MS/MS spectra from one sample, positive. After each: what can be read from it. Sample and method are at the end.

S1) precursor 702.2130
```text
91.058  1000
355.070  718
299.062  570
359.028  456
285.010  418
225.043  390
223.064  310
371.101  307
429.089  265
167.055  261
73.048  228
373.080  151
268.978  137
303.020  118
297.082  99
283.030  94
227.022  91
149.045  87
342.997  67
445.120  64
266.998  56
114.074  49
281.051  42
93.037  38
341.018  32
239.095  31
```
Reads as siloxane background ion. Estimated probability 0.95. Retention 14.7 min.

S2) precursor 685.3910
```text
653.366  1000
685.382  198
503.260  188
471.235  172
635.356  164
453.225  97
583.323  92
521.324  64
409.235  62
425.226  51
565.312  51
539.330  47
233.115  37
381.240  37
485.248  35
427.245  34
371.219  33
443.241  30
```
Precursor loses CH4O to 653.366. Formula candidates: C34H57N2O12+ (94% of fragment height). Retention 14.7 min.

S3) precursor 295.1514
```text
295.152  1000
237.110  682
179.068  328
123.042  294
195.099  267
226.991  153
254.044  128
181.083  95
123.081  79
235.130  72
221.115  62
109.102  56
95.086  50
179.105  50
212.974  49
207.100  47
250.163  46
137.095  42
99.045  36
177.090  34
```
Ion C14H24NaO5+, likely [M+Na]+ of C14H24O5; structure open. Estimated probability 0.75. Retention 15.2 min.
Assigned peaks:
m/z 295.152 C14H24NaO5+ precursor
m/z 237.110 C11H18NaO4+ (loss of C3H6O)
m/z 235.130 C12H20NaO3+ (loss of C2H4O2)
m/z 221.115 C11H18NaO3+ (loss of C3H6O2)
m/z 207.100 C10H16NaO3+ (loss of C4H8O2)
m/z 195.099 C9H16NaO3+
m/z 181.083 C8H14NaO3+
m/z 179.105 C9H16NaO2+
m/z 179.068 C8H12NaO3+
m/z 177.090 C9H14NaO2+
m/z 123.081 C8H11O+
m/z 123.042 C5H8NaO2+
m/z 109.102 C8H13+
m/z 99.045 C5H7O2+
m/z 95.086 C7H11+

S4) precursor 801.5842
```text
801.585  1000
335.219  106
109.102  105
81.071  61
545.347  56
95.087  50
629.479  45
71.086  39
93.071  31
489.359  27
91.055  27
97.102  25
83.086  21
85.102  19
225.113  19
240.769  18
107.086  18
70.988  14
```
Best ion formula, uncertain: C43H81N2O11+. This ion alone may not settle the call. Estimated probability 0.54. Retention 14.9 min.
Assigned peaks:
m/z 801.585 C43H81N2O11+ precursor
m/z 335.219 C15H31N2O6+
m/z 225.113 C12H17O4+
m/z 109.102 C8H13+
m/z 107.086 C8H11+
m/z 97.102 C7H13+
m/z 95.087 C7H11+
m/z 93.071 C7H9+
m/z 91.055 C7H7+
m/z 85.102 C6H13+
m/z 83.086 C6H11+
m/z 81.071 C6H9+
m/z 71.086 C5H11+

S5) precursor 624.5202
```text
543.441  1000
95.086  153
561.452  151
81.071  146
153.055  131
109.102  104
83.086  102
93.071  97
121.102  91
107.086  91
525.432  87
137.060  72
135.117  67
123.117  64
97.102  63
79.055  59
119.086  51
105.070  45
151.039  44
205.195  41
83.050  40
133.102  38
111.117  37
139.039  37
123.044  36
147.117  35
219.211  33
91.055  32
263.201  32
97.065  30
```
Tentatively CCCCCC(=O)CCCCCCC(O)C1CCC(C(O)CCCCCCCCCCCCCCC2=CC(C)OC2=O)O1 or a related isomer (C37H66O6, [M+NH4]+). Class: Fatty Acyls. Estimated probability 0.50. Retention 14.5 min.
Assigned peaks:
m/z 561.452 C35H61O5+ (loss of C2H9NO)
m/z 543.441 C35H59O4+ (loss of C2H11NO2)
m/z 525.432 C35H57O3+ (loss of C2H13NO3)
m/z 205.195 C15H25+
m/z 153.055 C8H9O3+
m/z 151.039 C8H7O3+
m/z 137.060 C8H9O2+
m/z 135.117 C10H15+
m/z 123.117 C9H15+
m/z 121.102 C9H13+
m/z 119.086 C9H11+
m/z 109.102 C8H13+
m/z 107.086 C8H11+
m/z 105.070 C8H9+
m/z 97.102 C7H13+
m/z 95.086 C7H11+
m/z 93.071 C7H9+
m/z 83.086 C6H11+
m/z 81.071 C6H9+
m/z 79.055 C6H7+

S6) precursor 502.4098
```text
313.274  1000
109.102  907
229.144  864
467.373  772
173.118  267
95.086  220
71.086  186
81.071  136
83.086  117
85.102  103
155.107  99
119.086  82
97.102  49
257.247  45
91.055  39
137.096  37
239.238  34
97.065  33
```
Best ion formula, uncertain: C28H56NO6+. Retention 14.8 min.
Assigned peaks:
m/z 467.373 C28H51O5+ (loss of H2O + NH3)
m/z 313.274 C19H37O3+
m/z 257.247 C16H33O2+
m/z 229.144 C12H21O4+
m/z 173.118 C9H17O3+
m/z 155.107 C9H15O2+
m/z 119.086 C9H11+
m/z 109.102 C8H13+
m/z 97.102 C7H13+
m/z 95.086 C7H11+
m/z 85.102 C6H13+
m/z 83.086 C6H11+
m/z 81.071 C6H9+
m/z 71.086 C5H11+

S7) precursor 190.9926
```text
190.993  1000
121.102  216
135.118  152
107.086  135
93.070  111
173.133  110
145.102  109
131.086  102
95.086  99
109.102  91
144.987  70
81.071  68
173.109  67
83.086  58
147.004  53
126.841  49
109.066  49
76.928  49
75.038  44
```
Precursor loses CO2 to 147.004, CH2O2 to 144.987. Retention 14.5 min.

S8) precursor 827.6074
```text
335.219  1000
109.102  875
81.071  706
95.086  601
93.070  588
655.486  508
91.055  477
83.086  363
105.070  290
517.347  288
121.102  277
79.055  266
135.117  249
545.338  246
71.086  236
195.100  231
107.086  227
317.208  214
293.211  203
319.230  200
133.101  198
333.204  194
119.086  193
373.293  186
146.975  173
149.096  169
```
By mass alone: 149.096 C10H13O+, 135.117 C10H15+, 133.101 C10H13+, 121.102 C9H13+, 119.086 C9H11+, 109.102 C8H13+, 105.070 C8H9+, 95.086 C7H11+, 93.070 C7H9+, 91.055 C7H7+, 83.086 C6H11+, 81.071 C6H9+, 79.055 C6H7+. Retention 14.9 min.

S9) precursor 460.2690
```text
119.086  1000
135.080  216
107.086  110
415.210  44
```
Formula candidates: C26H38NO6+ (86% of fragment height). Assuming C26H38NO6+: assigned ions: 135.080 C9H11O+, 119.086 C9H11+, 107.086 C8H11+. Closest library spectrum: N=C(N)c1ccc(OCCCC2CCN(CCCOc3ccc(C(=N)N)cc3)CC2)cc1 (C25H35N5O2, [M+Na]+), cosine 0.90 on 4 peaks; too weak to name it. Retention 14.5 min.

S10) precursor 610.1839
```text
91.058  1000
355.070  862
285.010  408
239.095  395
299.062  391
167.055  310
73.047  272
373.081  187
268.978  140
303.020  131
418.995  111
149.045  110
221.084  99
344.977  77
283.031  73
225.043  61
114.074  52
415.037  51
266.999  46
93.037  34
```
Reads as siloxane background ion. Estimated probability 0.95. Retention 15.0 min.

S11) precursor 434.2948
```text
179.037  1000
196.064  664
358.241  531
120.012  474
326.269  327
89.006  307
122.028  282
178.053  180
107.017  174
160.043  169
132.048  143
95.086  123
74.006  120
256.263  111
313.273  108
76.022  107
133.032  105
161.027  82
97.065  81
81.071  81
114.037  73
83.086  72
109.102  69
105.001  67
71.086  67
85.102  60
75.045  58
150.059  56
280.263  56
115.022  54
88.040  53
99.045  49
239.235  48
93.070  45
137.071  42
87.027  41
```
Tentatively CCCCCCCCCCCCCCCC(=O)NC(CSCC(O)CO)C(=O)O or a related isomer (C22H43NO5S, [M+H]+). Class: Carboxylic acids and derivatives. Estimated probability 0.52. Retention 14.5 min.
Assigned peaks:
m/z 358.241 C19H36NO3S+ (loss of C3H8O2)
m/z 326.269 C19H36NO3+
m/z 280.263 C18H34NO+
m/z 256.263 C16H34NO+
m/z 196.064 C6H14NO4S+
m/z 179.037 C6H11O4S+
m/z 178.053 C6H12NO3S+
m/z 161.027 C6H9O3S+
m/z 160.043 C6H10NO2S+
m/z 150.059 C5H12NO2S+
m/z 133.032 C5H9O2S+
m/z 132.048 C5H10NOS+
m/z 122.028 C3H8NO2S+
m/z 120.012 C3H6NO2S+
m/z 115.022 C5H7OS+
m/z 114.037 C5H8NS+
m/z 109.102 C8H13+
m/z 107.017 C3H7O2S+
m/z 105.001 C3H5O2S+
m/z 99.045 C5H7O2+
m/z 97.065 C6H9O+
m/z 95.086 C7H11+
m/z 93.070 C7H9+
m/z 89.006 C3H5OS+
m/z 88.040 C3H6NO2+
m/z 87.027 C4H7S+
m/z 85.102 C6H13+
m/z 83.086 C6H11+
m/z 81.071 C6H9+
m/z 76.022 C2H6NS+
m/z 75.045 C3H7O2+
m/z 74.006 C2H4NS+
m/z 71.086 C5H11+
Possible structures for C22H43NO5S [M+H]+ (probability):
CCCCCCCCCCCCCCCC(=O)NC(CSCC(O)CO)C(=O)O (31%)
CCCCCCCCCCCCCCCC(=O)NC(CSC(CO)CO)C(=O)O (9%)
not listed (60%)

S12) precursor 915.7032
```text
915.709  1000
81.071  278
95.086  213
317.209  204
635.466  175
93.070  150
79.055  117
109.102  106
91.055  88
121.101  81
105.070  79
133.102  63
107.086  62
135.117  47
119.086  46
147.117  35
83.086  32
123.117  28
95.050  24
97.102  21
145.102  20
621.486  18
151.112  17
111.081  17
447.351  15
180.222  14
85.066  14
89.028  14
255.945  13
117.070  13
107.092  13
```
Ion C57H96NaO7+, likely [M+Na]+ of C57H96O7; structure open. Estimated probability 0.79. Retention 14.7 min.
Assigned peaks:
m/z 915.709 C57H96NaO7+ precursor
m/z 635.466 C39H64NaO5+
m/z 621.486 C39H66NaO4+
m/z 317.209 C18H30NaO3+
m/z 151.112 C10H15O+
m/z 147.117 C11H15+
m/z 145.102 C11H13+
m/z 135.117 C10H15+
m/z 133.102 C10H13+
m/z 123.117 C9H15+
m/z 121.101 C9H13+
m/z 119.086 C9H11+
m/z 117.070 C9H9+
m/z 111.081 C7H11O+
m/z 109.102 C8H13+
m/z 107.086 C8H11+
m/z 105.070 C8H9+
m/z 97.102 C7H13+
m/z 95.086 C7H11+
m/z 95.050 C6H7O+
m/z 93.070 C7H9+
m/z 91.055 C7H7+
m/z 85.066 C5H9O+
m/z 83.086 C6H11+
m/z 81.071 C6H9+
m/z 79.055 C6H7+

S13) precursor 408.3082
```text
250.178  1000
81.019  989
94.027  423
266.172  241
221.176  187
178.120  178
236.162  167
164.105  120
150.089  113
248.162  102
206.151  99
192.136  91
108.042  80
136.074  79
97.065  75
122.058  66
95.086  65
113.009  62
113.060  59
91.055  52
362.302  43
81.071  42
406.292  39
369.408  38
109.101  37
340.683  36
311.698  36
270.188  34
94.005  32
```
By mass alone: 113.060 C6H9O2+, 97.065 C6H9O+, 95.086 C7H11+, 91.055 C7H7+. Retention 14.7 min.

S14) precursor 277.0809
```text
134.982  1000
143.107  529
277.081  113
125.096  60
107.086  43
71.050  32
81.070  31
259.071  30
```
Ion C9H19NaO6P+, likely [M+Na]+ of C9H19O6P; structure open. Estimated probability 0.83. Retention 14.5 min.
Assigned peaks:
m/z 277.081 C9H19NaO6P+ precursor
m/z 143.107 C8H15O2+
m/z 134.982 CH5NaO4P+
m/z 125.096 C8H13O+
m/z 107.086 C8H11+

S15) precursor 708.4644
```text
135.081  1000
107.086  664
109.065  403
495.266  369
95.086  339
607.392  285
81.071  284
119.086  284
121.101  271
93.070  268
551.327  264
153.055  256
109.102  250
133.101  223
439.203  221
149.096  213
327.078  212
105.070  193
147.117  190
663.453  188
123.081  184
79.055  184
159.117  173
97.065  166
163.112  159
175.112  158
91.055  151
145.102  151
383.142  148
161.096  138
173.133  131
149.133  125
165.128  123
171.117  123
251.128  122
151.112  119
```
By mass alone: 173.133 C13H17+, 171.117 C13H15+, 165.128 C11H17O+, 163.112 C11H15O+, 159.117 C12H15+, 153.055 C8H9O3+, 151.112 C10H15O+, 149.133 C11H17+, 149.096 C10H13O+, 147.117 C11H15+, 145.102 C11H13+, 135.081 C9H11O+, 133.101 C10H13+, 123.081 C8H11O+, 121.101 C9H13+, 119.086 C9H11+, 109.102 C8H13+, 109.065 C7H9O+, 107.086 C8H11+, 105.070 C8H9+, 97.065 C6H9O+, 95.086 C7H11+, 93.070 C7H9+, 91.055 C7H7+, 81.071 C6H9+. Retention 14.6 min.

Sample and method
Sample origin: Streptomyces clavuligerus
Strain: ATCC 27064
Study: Streptomyces clavuligerus Lab
Tags: Specialized metabolites
MassIVE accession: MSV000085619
